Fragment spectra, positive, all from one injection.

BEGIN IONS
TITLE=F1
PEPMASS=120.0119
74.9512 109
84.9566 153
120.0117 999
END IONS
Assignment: Best ion formula, uncertain: C3H6NO2S+. A better scan would help confirm this. Retention time: 0.6 min.

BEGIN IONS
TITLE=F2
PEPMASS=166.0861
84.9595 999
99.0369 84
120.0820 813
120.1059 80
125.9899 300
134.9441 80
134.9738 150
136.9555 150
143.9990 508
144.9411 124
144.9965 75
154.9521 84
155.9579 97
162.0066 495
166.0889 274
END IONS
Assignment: [M+H]+ of C9H11NO2, probably Phenylalanine, NC(Cc1ccccc1)C(=O)O. Some main peaks are unassigned, so the spectrum may be mixed. Retention time: 0.9 min.

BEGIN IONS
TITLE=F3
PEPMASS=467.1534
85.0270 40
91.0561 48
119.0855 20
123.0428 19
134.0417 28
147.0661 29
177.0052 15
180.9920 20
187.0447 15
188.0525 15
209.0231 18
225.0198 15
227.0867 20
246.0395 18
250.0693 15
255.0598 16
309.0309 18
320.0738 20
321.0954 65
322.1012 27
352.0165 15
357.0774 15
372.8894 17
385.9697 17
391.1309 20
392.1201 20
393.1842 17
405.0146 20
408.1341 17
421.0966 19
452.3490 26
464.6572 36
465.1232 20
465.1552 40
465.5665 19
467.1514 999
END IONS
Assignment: Losses from the precursor: C6H10O4 to 321.0954. Best ion formula, uncertain: C20H28NaO11+. A better scan would help confirm this. Retention time: 1.9 min.

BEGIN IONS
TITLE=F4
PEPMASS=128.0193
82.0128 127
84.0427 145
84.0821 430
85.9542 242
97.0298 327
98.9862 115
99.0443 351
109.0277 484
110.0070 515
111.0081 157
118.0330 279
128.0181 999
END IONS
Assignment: Losses from the precursor: CH2O2 to 82.0128. No confident formula. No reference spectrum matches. Retention time: 0.3 min.

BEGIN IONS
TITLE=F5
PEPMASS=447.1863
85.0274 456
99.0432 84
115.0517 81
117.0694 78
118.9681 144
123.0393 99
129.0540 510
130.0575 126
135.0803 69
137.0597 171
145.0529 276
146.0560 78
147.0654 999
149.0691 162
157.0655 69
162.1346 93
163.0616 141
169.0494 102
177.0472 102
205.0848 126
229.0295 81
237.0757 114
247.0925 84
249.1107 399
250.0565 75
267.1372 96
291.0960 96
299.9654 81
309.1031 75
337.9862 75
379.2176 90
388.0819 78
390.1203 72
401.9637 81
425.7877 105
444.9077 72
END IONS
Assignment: Ion C20H31O11+, likely [M+H]+ of C20H30O11; structure open. Retention time: 1.9 min.

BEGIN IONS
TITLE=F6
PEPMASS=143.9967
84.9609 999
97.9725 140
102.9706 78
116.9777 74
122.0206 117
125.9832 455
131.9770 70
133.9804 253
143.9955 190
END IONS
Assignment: Reads as inorganic or metal-containing ion. Retention time: 1.1 min.

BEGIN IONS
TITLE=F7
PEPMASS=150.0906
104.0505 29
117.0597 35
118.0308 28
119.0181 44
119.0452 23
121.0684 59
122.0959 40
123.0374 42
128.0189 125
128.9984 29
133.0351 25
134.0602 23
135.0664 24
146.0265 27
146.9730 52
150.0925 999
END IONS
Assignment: Losses from the precursor: CO to 122.0959. Best ion formula, uncertain: C9H12NO+. A better scan would help confirm this. Retention time: 0.3 min.

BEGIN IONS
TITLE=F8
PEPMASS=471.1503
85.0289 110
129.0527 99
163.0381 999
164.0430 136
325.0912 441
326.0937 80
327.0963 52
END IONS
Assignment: Losses from the precursor: C6H10O4 to 325.0912. Ion C21H27O12+, likely [M+H]+ of C21H26O12; structure open. A better scan would help confirm this. Retention time: 1.7 min.
Candidates for C21H26O12 [M+H]+, with the chance of each: 0.11 CC1OC(OCC2OC(Oc3ccc4ccc(=O)oc4c3)C(O)C(O)C2O)C(O)C(O)C1O; 0.89 not listed

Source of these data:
Organism or sample type: Citrus sinensis
Mass spectrometer: maXis 4G
Study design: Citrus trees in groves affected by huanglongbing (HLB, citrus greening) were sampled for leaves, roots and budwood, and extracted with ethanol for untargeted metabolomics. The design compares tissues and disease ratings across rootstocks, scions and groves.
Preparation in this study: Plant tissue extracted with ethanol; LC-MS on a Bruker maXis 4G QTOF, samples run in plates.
Sample metadata: health: Sick; hlb disease rating: 3; material: Roots; genotype: rootstock: Sour Orange; strain: Parson Brown
Data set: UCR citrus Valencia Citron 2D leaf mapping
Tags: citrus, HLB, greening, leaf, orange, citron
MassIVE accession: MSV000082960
